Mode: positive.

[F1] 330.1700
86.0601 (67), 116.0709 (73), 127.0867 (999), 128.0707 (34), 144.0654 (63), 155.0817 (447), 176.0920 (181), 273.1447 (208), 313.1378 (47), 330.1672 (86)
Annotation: Small ions: 155.0817 C7H11N2O2+, 144.0654 C6H10NO3+, 127.0867 C6H11N2O+, 116.0709 C5H10NO2+, 86.0601 C4H8NO+. Elutes at 152 s.

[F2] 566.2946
111.0918 (171, C6H11N2+), 139.0867 (103, C7H11N2O+), 155.0822 (28), 167.0818 (999, C8H11N2O2+), 236.1395 (262, C12H18N3O2+), 238.1188 (78, C11H16N3O3+), 264.1345 (385, C13H18N3O3+), 295.1430 (20), 307.1768 (231, C15H23N4O3+), 335.1714 (399), 392.1931 (519, C18H26N5O5+), 435.2343 (27), 463.2303 (149, C21H31N6O6+), 566.3020 (110)
Annotation: Tentative composition C25H40N7O8+. Estimated probability 0.52. Elutes at 162 s.

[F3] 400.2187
86.0601 (104), 87.0442 (133, C4H7O2+), 97.0286 (209, C5H5O2+), 99.0441 (201, C5H7O2+), 101.0598 (525, C5H9O2+), 111.0443 (114, C6H7O2+), 121.0286 (129, C7H5O2+), 127.0391 (999, C6H7O3+), 129.0545 (115, C6H9O3+), 135.0447 (129, C8H7O2+), 139.0393 (139, C7H7O3+), 155.0344 (377, C7H7O4+), 163.0398 (203, C9H7O3+), 170.1178 (315, C9H16NO2+), 173.0944 (84), 177.0547 (107, C10H9O3+), 186.1134 (83, C9H16NO3+), 195.0651 (96, C10H11O4+), 205.0503 (115, C11H9O4+), 223.0608 (136), 225.0750 (101), 237.0757 (104), 255.0863 (261), 319.1172 (113), 323.1338 (566, C13H23O9+ (loss of C3H11NO)), 347.1143 (116), 365.0855 (106), 365.1246 (237)
Annotation: Tentative composition C16H34NO10+. Estimated probability 0.56. Elutes at 162 s.

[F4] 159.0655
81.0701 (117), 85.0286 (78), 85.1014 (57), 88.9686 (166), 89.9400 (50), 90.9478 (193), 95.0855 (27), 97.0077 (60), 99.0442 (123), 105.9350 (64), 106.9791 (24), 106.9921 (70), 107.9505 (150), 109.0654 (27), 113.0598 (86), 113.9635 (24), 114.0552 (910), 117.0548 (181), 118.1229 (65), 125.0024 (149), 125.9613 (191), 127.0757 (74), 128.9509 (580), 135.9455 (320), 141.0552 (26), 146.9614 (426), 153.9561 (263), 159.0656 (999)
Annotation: Likely inorganic or metal-containing ion. Estimated probability 0.80. Elutes at 167 s.

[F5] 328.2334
84.0446 (35), 89.0599 (989, C4H9O2+), 110.0715 (23), 133.0860 (689, C6H13O3+), 144.0659 (34), 177.1124 (246, C8H17O4+), 283.1753 (999, C12H27O7+ (loss of C2H7N)), 293.0650 (22), 311.1151 (23), 311.1494 (31), 328.2323 (61, C14H34NO7+ precursor)
Annotation: Tentatively CCOCCOCCOCCOCCOCCOCCO (C14H30O7, [M+NH4]+). Likely class: Organooxygen compounds. Estimated probability 0.63. Elutes at 170 s.
Chance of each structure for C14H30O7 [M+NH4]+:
CCOCCOCCOCCOCCOCCOCCO, p=0.63
not listed, p=0.37

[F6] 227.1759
83.0858 (46, C6H11+), 100.1122 (999, C6H14N+), 151.0730 (268), 165.0886 (159), 195.0985 (29), 209.1653 (316, C12H21N2O+ (loss of H2O)), 227.1758 (480, C12H23N2O2+ precursor)
Annotation: C12H23N2O2+; most likely C12H22N2O2 as [M+H]+. No structure assigned. Estimated probability 0.81. Elutes at 175 s.
Chance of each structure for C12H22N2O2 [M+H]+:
1,8-diazacyclotetradecane-2,7-dione, O=C1CCCCC(=O)NCCCCCCN1, p=0.42
not listed, p=0.58

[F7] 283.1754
83.0856 (27), 89.0599 (999, C4H9O2+ (piece *CCOCCO)), 93.0700 (25), 95.0497 (37), 95.0857 (56, C7H11+), 107.0859 (48, C8H11+), 109.0649 (29), 109.1015 (28), 113.0600 (34), 119.0852 (43, C9H11+), 121.1013 (33), 125.0597 (37), 131.0860 (35), 133.0862 (413, C6H13O3+ (piece *CCOCCOCCO)), 135.1169 (55, C10H15+), 149.0583 (29), 149.0963 (38), 159.1172 (30), 163.0761 (46), 165.0158 (29), 177.0908 (42), 177.1122 (65, C8H17O4+ (piece *CCOCCOCCOCCO)), 205.0494 (27), 219.1375 (48), 220.0640 (49), 266.1006 (32), 283.1721 (106, C12H27O7+ precursor)
Annotation: [M+H]+ of C12H26O7, probably Hexaethylene glycol, OCCOCCOCCOCCOCCOCCO. Likely class: Organooxygen compounds. Estimated probability 0.79. Elutes at 175 s.
Chance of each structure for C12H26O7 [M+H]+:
Hexaethylene glycol, OCCOCCOCCOCCOCCOCCO, p=0.79
not listed, p=0.21

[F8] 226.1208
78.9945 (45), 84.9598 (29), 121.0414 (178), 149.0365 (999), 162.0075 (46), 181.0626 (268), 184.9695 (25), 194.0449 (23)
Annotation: Tentative formulas, best first: C8H21NO4P+ 0.42. Neutral losses: C2H7N to 181.0626. Elutes at 178 s.

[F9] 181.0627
78.9946 (290), 93.0101 (27), 121.0415 (649), 149.0365 (999, C5H10O3P+ (loss of CH4O))
Annotation: Tentative composition C6H14O4P+. Estimated probability 0.74. Elutes at 179 s.

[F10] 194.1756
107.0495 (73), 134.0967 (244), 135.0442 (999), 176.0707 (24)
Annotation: No confident match or formula. Elutes at 187 s.

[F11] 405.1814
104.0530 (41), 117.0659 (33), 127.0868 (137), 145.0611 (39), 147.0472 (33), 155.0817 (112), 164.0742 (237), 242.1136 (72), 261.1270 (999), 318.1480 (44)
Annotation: Small ions: 155.0817 C7H11N2O2+, 127.0868 C6H11N2O+. Elutes at 187 s.

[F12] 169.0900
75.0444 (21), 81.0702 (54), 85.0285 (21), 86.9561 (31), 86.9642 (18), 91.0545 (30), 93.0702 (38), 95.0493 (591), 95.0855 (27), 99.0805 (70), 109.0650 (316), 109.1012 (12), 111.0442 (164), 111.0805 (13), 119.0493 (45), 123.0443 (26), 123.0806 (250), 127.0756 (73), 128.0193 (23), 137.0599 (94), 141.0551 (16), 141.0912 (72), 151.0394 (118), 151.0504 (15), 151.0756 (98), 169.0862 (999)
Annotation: Unassigned. Elutes at 187 s.

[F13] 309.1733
113.0599 (294, C6H9O2+), 117.0911 (108, C6H13O2+), 131.0706 (121, C6H11O3+), 135.0476 (931, C5H11O2S+), 161.0629 (86, C7H13O2S+), 175.1125 (19), 203.1065 (20), 245.1173 (20), 263.1301 (22), 291.1284 (20), 309.1732 (999, C14H29O5S+ precursor)
Annotation: Tentative composition C14H29O5S+. Estimated probability 0.59. Elutes at 188 s.

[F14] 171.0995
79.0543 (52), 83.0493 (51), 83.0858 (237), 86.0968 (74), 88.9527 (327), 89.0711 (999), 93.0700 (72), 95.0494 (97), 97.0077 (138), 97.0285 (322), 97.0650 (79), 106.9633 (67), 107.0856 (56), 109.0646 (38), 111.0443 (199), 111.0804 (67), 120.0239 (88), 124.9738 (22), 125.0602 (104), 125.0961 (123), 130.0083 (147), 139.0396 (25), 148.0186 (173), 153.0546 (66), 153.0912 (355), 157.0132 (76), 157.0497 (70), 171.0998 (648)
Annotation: Ion formula C7H16NaO3+; adduct and structure open. This ion alone may not settle the call. Elutes at 191 s.

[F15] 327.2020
84.0809 (23), 89.0599 (999, C4H9O2+), 98.9845 (64), 133.0861 (528, C6H13O3+), 163.0752 (21), 177.1124 (128, C8H17O4+), 189.0917 (21), 235.0957 (20), 283.1760 (22), 327.2030 (72, C14H31O8+ precursor)
Annotation: Tentatively heptaethylene glycol, OCCOCCOCCOCCOCCOCCOCCO or a related isomer (C14H30O8, [M+H]+). Estimated probability 0.69. Elutes at 192 s.
Chance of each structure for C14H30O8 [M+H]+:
heptaethylene glycol, OCCOCCOCCOCCOCCOCCOCCO, p=0.14
not listed, p=0.86

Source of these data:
Source given for the study: environmental samples
Acquired on: Q Exactive
Study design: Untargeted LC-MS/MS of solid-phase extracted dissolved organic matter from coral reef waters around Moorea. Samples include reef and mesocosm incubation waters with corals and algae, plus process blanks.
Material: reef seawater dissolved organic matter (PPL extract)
Extract: solid-phase extraction (PPL)
Setting: coral reef, Moorea
Title: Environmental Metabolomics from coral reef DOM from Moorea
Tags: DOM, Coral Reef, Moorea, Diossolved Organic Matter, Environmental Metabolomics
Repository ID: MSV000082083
